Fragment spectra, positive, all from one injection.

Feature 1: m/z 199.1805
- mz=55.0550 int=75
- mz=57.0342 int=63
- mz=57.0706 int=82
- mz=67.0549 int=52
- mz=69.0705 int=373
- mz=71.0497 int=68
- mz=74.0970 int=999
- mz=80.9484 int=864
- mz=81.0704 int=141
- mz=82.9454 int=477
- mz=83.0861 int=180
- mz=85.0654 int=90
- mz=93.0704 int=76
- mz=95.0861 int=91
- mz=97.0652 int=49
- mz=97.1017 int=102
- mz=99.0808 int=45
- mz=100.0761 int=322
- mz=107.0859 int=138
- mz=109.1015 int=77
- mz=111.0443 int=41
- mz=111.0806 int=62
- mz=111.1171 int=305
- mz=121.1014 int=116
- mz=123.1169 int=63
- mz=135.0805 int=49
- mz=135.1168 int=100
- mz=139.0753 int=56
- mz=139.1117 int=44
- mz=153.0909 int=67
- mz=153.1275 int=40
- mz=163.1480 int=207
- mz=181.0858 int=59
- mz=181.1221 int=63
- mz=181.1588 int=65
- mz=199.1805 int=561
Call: Best ion formula, uncertain: C11H23N2O+. This ion alone may not settle the call. RT 17.3 min.
Assigned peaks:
m/z 199.1805 C11H23N2O+ precursor
m/z 139.1117 C9H15O+ loss of C2H8N2
m/z 135.1168 C10H15+ loss of CH8N2O
m/z 123.1169 C9H15+ loss of C2H8N2O
m/z 121.1014 C9H13+ loss of C2H10N2O
m/z 111.1171 C8H15+ loss of C3H8N2O
m/z 111.0806 C7H11O+ loss of C4H12N2
m/z 109.1015 C8H13+ loss of C3H10N2O
m/z 107.0859 C8H11+ loss of C3H12N2O
m/z 100.0761 C5H10NO+ loss of C6H13N
m/z 99.0808 C6H11O+
m/z 97.1017 C7H13+
m/z 97.0652 C6H9O+
m/z 95.0861 C7H11+
m/z 93.0704 C7H9+
m/z 85.0654 C5H9O+
m/z 83.0861 C6H11+
m/z 81.0704 C6H9+
m/z 74.0970 C4H12N+
m/z 71.0497 C4H7O+
m/z 69.0705 C5H9+
m/z 67.0549 C5H7+
m/z 57.0706 C4H9+
m/z 57.0342 C3H5O+
m/z 55.0550 C4H7+

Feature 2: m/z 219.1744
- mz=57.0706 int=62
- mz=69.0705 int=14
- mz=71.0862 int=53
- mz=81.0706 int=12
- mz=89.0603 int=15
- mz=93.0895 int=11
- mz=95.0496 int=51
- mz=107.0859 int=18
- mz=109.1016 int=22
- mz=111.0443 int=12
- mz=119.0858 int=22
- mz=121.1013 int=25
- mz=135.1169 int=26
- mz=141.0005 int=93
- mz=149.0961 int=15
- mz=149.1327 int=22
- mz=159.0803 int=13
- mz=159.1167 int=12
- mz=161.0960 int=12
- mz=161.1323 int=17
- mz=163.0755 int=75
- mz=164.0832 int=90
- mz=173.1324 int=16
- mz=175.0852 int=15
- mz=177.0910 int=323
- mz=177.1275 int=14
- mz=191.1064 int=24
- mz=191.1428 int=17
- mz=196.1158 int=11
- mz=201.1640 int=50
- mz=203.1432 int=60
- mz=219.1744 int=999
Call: Ion formula C15H23O+; adduct and structure open. RT 17.2 min.

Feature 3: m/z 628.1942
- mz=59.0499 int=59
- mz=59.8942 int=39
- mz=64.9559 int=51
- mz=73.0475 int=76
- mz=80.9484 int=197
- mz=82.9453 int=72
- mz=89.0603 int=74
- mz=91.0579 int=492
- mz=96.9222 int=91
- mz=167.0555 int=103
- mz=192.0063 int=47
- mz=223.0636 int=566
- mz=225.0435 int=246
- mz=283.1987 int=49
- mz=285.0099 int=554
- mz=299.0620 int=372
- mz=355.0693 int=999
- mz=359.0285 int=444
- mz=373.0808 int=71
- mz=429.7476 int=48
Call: Reads as siloxane background ion. RT 16.6 min.

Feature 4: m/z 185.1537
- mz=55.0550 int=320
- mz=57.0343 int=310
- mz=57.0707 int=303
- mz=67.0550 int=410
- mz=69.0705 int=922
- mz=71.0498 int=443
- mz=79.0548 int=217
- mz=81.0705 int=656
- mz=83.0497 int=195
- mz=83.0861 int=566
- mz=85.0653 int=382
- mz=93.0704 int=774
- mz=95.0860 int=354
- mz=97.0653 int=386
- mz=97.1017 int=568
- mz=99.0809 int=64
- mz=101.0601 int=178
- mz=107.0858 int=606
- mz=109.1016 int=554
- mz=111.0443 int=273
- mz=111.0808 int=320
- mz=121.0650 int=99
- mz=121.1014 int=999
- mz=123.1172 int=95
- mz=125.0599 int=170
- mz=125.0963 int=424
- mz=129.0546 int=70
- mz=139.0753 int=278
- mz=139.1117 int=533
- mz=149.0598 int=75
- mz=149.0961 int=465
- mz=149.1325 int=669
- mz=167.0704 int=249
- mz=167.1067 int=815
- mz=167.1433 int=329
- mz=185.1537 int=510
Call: Likely formula C11H20O2 ([M+H]+, ion C11H21O2+). RT 17.2 min.
Assigned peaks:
m/z 185.1537 C11H21O2+ precursor
m/z 167.1433 C11H19O+ loss of H2O
m/z 149.1325 C11H17+ loss of 2 H2O
m/z 139.1117 C9H15O+ loss of C2H6O
m/z 125.0963 C8H13O+ loss of C3H8O
m/z 123.1172 C9H15+ loss of C2H6O2
m/z 121.1014 C9H13+ loss of C2H8O2
m/z 111.0808 C7H11O+ loss of C4H10O
m/z 109.1016 C8H13+ loss of C3H8O2
m/z 107.0858 C8H11+ loss of C3H10O2
m/z 101.0601 C5H9O2+ loss of C6H12
m/z 99.0809 C6H11O+ loss of C5H10O
m/z 97.1017 C7H13+ loss of C4H8O2
m/z 97.0653 C6H9O+ loss of C5H12O
m/z 95.0860 C7H11+ loss of C4H10O2
m/z 93.0704 C7H9+ loss of C4H12O2
m/z 85.0653 C5H9O+
m/z 83.0861 C6H11+
m/z 83.0497 C5H7O+
m/z 81.0705 C6H9+
m/z 79.0548 C6H7+
m/z 71.0498 C4H7O+
m/z 69.0705 C5H9+
m/z 67.0550 C5H7+
m/z 57.0707 C4H9+
m/z 57.0343 C3H5O+
m/z 55.0550 C4H7+

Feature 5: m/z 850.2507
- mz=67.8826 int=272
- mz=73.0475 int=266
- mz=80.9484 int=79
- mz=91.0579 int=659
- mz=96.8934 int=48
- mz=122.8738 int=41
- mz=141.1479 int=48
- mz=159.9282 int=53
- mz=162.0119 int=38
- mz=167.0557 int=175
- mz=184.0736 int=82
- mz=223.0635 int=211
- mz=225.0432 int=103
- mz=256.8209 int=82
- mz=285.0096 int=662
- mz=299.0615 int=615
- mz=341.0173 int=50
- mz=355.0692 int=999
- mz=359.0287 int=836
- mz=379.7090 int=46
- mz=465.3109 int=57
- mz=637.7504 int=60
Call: Reads as siloxane background ion. RT 17.2 min.

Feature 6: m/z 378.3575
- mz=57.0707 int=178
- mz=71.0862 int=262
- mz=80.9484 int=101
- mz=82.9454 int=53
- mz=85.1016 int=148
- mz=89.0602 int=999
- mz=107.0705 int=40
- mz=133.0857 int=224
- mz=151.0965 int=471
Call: Tentatively 2-[2-(2-pentadecoxyethoxy)ethoxy]ethanol, CCCCCCCCCCCCCCCOCCOCCOCCO or a related isomer (C21H44O4, [M+NH4]+). Likely class: Organooxygen compounds. RT 16.5 min.
Assigned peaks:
m/z 151.0965 C6H15O4+
m/z 85.1016 C6H13+
m/z 71.0862 C5H11+
m/z 57.0707 C4H9+
Ranked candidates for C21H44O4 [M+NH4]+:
2-[2-(2-pentadecoxyethoxy)ethoxy]ethanol, CCCCCCCCCCCCCCCOCCOCCOCCO, p=62%
something else, p=38%

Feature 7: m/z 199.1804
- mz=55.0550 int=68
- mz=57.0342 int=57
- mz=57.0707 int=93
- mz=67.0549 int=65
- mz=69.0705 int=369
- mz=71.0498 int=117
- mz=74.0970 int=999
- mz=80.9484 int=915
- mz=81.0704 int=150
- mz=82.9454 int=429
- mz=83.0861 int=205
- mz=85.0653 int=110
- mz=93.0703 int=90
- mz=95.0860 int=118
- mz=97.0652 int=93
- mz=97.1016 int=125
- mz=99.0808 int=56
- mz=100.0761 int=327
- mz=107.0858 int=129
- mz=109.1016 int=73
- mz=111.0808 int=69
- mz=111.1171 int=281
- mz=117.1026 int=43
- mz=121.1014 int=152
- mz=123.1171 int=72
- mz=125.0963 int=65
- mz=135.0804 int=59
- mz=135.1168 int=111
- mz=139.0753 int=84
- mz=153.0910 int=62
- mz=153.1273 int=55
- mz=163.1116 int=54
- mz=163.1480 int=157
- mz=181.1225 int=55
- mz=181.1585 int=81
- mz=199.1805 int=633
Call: Best ion formula, uncertain: C11H23N2O+. This ion alone may not settle the call. RT 16.7 min.
Assigned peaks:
m/z 199.1805 C11H23N2O+ precursor
m/z 153.1273 C10H17O+ loss of CH6N2
m/z 135.1168 C10H15+ loss of CH8N2O
m/z 125.0963 C8H13O+ loss of C3H10N2
m/z 123.1171 C9H15+ loss of C2H8N2O
m/z 121.1014 C9H13+ loss of C2H10N2O
m/z 117.1026 C5H13N2O+ loss of C6H10
m/z 111.1171 C8H15+ loss of C3H8N2O
m/z 111.0808 C7H11O+ loss of C4H12N2
m/z 109.1016 C8H13+ loss of C3H10N2O
m/z 107.0858 C8H11+ loss of C3H12N2O
m/z 100.0761 C5H10NO+ loss of C6H13N
m/z 99.0808 C6H11O+
m/z 97.1016 C7H13+
m/z 97.0652 C6H9O+
m/z 95.0860 C7H11+
m/z 93.0703 C7H9+
m/z 85.0653 C5H9O+
m/z 83.0861 C6H11+
m/z 81.0704 C6H9+
m/z 74.0970 C4H12N+
m/z 71.0498 C4H7O+
m/z 69.0705 C5H9+
m/z 67.0549 C5H7+
m/z 57.0707 C4H9+
m/z 57.0342 C3H5O+
m/z 55.0550 C4H7+

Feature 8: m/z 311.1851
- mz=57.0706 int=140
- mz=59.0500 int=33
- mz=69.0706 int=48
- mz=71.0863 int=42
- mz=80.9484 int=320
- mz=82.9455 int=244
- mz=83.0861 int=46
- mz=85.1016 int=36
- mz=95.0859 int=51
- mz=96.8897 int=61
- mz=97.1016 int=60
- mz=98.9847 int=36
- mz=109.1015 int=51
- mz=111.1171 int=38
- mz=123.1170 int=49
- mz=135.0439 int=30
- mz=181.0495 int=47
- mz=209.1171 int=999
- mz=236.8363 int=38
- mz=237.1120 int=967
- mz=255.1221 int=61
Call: Best ion formula, uncertain: C17H27O5+. RT 16.8 min.
Assigned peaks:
m/z 237.1120 C13H17O4+ loss of C4H10O
m/z 209.1171 C12H17O3+
m/z 181.0495 C9H9O4+
m/z 123.1170 C9H15+
m/z 109.1015 C8H13+
m/z 97.1016 C7H13+
m/z 95.0859 C7H11+
m/z 83.0861 C6H11+
m/z 71.0863 C5H11+
m/z 69.0706 C5H9+
m/z 57.0706 C4H9+

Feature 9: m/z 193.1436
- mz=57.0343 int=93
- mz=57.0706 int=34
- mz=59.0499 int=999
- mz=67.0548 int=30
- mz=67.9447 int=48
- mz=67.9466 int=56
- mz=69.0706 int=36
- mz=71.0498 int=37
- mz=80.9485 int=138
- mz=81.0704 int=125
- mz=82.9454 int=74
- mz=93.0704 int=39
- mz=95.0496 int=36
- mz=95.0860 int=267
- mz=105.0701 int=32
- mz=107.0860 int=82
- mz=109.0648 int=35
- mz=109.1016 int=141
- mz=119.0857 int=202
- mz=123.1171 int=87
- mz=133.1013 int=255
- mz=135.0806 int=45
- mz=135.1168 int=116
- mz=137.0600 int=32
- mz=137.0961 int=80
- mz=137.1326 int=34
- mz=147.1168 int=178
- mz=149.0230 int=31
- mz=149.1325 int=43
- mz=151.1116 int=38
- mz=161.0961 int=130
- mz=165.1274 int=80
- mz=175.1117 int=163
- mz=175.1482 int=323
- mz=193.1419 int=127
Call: Likely formula C9H20O4 ([M+H]+, ion C9H21O4+). Likely class: Organooxygen compounds. RT 16.7 min.
Assigned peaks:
m/z 193.1419 C9H21O4+ precursor
m/z 109.1016 C8H13+ loss of CH8O4
m/z 107.0860 C8H11+ loss of CH10O4
m/z 95.0860 C7H11+ loss of C2H10O4
m/z 81.0704 C6H9+
m/z 59.0499 C3H7O+
m/z 57.0343 C3H5O+

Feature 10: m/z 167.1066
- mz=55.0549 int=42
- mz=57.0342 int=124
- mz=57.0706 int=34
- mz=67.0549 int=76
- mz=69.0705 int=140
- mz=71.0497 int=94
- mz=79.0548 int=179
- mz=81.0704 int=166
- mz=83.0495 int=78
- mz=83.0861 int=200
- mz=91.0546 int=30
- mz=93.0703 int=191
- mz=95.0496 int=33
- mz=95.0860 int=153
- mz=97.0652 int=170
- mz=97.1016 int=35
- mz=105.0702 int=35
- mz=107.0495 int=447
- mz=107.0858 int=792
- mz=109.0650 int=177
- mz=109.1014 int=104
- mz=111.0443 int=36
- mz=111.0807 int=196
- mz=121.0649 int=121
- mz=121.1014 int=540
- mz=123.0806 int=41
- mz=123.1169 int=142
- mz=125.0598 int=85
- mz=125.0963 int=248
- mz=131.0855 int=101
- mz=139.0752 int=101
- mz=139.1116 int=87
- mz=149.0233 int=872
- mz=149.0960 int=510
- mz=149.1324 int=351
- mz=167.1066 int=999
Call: Likely formula C10H14O2 ([M+H]+, ion C10H15O2+). RT 16.9 min.
Assigned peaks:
m/z 167.1066 C10H15O2+ precursor
m/z 149.0960 C10H13O+ loss of H2O
m/z 139.1116 C9H15O+ loss of CO
m/z 139.0752 C8H11O2+ loss of C2H4
m/z 131.0855 C10H11+ loss of 2 H2O
m/z 125.0963 C8H13O+ loss of C2H2O
m/z 125.0598 C7H9O2+ loss of C3H6
m/z 123.1169 C9H15+ loss of CO2
m/z 123.0806 C8H11O+ loss of C2H4O
m/z 121.1014 C9H13+ loss of CH2O2
m/z 121.0649 C8H9O+ loss of C2H6O
m/z 111.0807 C7H11O+ loss of C3H4O
m/z 111.0443 C6H7O2+ loss of C4H8
m/z 109.1014 C8H13+ loss of C2H2O2
m/z 109.0650 C7H9O+ loss of C3H6O
m/z 107.0858 C8H11+ loss of C2H4O2
m/z 107.0495 C7H7O+ loss of C3H8O
m/z 105.0702 C8H9+ loss of C2H6O2
m/z 97.1016 C7H13+ loss of C3H2O2
m/z 97.0652 C6H9O+ loss of C4H6O
m/z 95.0860 C7H11+ loss of C3H4O2
m/z 93.0703 C7H9+ loss of C3H6O2
m/z 83.0861 C6H11+ loss of C4H4O2
m/z 83.0495 C5H7O+ loss of C5H8O
m/z 81.0704 C6H9+ loss of C4H6O2
m/z 79.0548 C6H7+ loss of C4H8O2
m/z 71.0497 C4H7O+ loss of C6H8O
m/z 69.0705 C5H9+ loss of C5H6O2
m/z 67.0549 C5H7+
m/z 57.0342 C3H5O+
m/z 55.0549 C4H7+

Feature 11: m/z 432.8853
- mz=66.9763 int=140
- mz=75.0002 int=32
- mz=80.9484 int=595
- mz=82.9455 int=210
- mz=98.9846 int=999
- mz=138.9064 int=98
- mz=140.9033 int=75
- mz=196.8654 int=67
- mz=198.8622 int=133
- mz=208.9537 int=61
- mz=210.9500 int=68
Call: Reads as inorganic or metal-containing ion. RT 17.1 min.

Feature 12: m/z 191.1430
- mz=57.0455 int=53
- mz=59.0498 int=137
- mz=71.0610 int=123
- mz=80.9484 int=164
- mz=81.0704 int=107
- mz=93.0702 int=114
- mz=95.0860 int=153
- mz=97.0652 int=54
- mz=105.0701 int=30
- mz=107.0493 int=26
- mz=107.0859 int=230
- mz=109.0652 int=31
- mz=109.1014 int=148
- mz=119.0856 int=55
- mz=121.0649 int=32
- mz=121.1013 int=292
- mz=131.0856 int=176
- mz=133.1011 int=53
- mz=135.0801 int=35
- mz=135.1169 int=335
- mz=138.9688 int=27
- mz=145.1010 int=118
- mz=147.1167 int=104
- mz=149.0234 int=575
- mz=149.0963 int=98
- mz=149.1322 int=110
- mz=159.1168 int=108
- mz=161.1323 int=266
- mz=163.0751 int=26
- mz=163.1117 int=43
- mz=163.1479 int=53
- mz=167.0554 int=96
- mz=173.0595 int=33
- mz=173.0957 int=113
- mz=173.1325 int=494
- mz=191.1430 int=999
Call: Ion formula C13H19O+; adduct and structure open. RT 16.9 min.
Assigned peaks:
m/z 191.1430 C13H19O+ precursor
m/z 173.1325 C13H17+ loss of H2O
m/z 163.1479 C12H19+ loss of CO
m/z 163.1117 C11H15O+ loss of C2H4
m/z 161.1323 C12H17+ loss of CH2O
m/z 159.1168 C12H15+ loss of CH4O
m/z 149.1322 C11H17+ loss of C2H2O
m/z 149.0963 C10H13O+ loss of C3H6
m/z 147.1167 C11H15+ loss of C2H4O
m/z 145.1010 C11H13+ loss of C2H6O
m/z 135.1169 C10H15+ loss of C3H4O
m/z 135.0801 C9H11O+ loss of C4H8
m/z 133.1011 C10H13+ loss of C3H6O
m/z 131.0856 C10H11+ loss of C3H8O
m/z 121.1013 C9H13+ loss of C4H6O
m/z 121.0649 C8H9O+ loss of C5H10
m/z 119.0856 C9H11+ loss of C4H8O
m/z 109.1014 C8H13+ loss of C5H6O
m/z 109.0652 C7H9O+ loss of C6H10
m/z 107.0859 C8H11+ loss of C5H8O
m/z 107.0493 C7H7O+ loss of C6H12
m/z 105.0701 C8H9+ loss of C5H10O
m/z 97.0652 C6H9O+ loss of C7H10
m/z 95.0860 C7H11+ loss of C6H8O
m/z 93.0702 C7H9+ loss of C6H10O
m/z 81.0704 C6H9+
m/z 59.0498 C3H7O+

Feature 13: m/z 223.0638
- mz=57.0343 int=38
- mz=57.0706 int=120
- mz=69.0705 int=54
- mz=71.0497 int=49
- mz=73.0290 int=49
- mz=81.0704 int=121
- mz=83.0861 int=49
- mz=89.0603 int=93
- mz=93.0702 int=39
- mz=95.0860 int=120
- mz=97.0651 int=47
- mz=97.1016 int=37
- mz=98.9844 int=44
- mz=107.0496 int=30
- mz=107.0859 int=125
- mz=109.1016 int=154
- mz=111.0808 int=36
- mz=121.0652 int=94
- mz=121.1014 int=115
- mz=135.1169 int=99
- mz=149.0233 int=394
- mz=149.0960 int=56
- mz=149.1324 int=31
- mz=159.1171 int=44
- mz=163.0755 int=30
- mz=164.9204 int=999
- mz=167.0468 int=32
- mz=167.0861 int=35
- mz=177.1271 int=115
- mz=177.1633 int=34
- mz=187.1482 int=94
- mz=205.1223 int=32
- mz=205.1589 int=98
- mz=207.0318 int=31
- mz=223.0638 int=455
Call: Fragments with one fitting formula: 121.0652 C8H9O+, 107.0859 C8H11+, 95.0860 C7H11+, 89.0603 C4H9O2+, 81.0704 C6H9+, 69.0705 C5H9+, 57.0706 C4H9+. RT 16.7 min.

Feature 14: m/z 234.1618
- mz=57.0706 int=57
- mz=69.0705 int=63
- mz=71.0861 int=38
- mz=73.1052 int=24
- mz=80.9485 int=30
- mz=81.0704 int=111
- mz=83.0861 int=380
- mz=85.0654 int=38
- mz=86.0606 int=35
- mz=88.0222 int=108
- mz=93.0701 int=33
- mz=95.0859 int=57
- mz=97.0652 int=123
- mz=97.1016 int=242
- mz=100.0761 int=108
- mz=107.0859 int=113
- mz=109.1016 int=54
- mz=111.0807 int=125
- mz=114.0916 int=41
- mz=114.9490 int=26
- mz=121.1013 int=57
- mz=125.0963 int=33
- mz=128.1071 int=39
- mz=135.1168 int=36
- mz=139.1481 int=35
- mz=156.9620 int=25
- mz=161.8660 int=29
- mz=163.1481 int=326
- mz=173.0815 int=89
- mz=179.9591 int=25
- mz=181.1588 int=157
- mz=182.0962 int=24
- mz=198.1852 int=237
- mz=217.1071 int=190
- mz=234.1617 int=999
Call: Tentatively 12-chlorododecanamide, NC(=O)CCCCCCCCCCCCl or a related isomer (C12H24ClNO, [M+H]+). RT 16.9 min.
Assigned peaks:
m/z 234.1617 C12H25ClNO+ precursor
m/z 198.1852 C12H24NO+ loss of HCl
m/z 139.1481 C10H19+ loss of C2H6ClNO
m/z 128.1071 C7H14NO+
m/z 125.0963 C8H13O+
m/z 121.1013 C9H13+
m/z 114.0916 C6H12NO+
m/z 111.0807 C7H11O+
m/z 109.1016 C8H13+
m/z 107.0859 C8H11+
m/z 100.0761 C5H10NO+
m/z 97.1016 C7H13+
m/z 97.0652 C6H9O+
m/z 95.0859 C7H11+
m/z 93.0701 C7H9+
m/z 86.0606 C4H8NO+
m/z 85.0654 C5H9O+
m/z 83.0861 C6H11+
m/z 81.0704 C6H9+
m/z 71.0861 C5H11+
m/z 69.0705 C5H9+
m/z 57.0706 C4H9+
Ranked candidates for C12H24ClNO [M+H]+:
12-chlorododecanamide, NC(=O)CCCCCCCCCCCCl, p=38%
something else, p=62%

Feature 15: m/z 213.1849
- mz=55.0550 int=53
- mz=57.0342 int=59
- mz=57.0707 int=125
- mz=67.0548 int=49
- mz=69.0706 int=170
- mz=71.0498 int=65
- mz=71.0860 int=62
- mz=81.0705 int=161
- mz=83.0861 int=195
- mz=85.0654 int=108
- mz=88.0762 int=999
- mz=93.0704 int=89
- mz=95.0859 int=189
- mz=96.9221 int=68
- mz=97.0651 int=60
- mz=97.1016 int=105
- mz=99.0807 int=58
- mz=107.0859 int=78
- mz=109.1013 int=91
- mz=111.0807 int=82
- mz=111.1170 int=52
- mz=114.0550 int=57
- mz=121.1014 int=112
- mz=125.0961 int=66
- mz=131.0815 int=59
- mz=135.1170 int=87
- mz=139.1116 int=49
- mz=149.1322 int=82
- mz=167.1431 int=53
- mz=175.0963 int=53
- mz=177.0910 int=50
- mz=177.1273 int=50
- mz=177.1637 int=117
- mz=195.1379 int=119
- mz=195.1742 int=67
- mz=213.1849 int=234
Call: Ion formula C13H25O2+; adduct and structure open. RT 16.9 min.

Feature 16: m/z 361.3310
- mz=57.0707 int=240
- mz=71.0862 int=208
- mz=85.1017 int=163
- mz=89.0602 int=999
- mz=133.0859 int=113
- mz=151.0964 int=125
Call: Tentatively 2-[2-(2-pentadecoxyethoxy)ethoxy]ethanol, CCCCCCCCCCCCCCCOCCOCCOCCO or a related isomer (C21H44O4, [M+H]+). Likely class: Organooxygen compounds. RT 16.5 min.
Assigned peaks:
m/z 151.0964 C6H15O4+
m/z 85.1017 C6H13+
m/z 71.0862 C5H11+
m/z 57.0707 C4H9+
Ranked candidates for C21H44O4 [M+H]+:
2-[2-(2-pentadecoxyethoxy)ethoxy]ethanol, CCCCCCCCCCCCCCCOCCOCCOCCO, p=66%
something else, p=34%

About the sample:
Acquired on: Q Exactive
Run type: blank
Dataset: MetaboLights MTBLS746 - GNPS Spatial metabolomics of in situ, host-microbe interactions (UPLC-MS/MS assay)
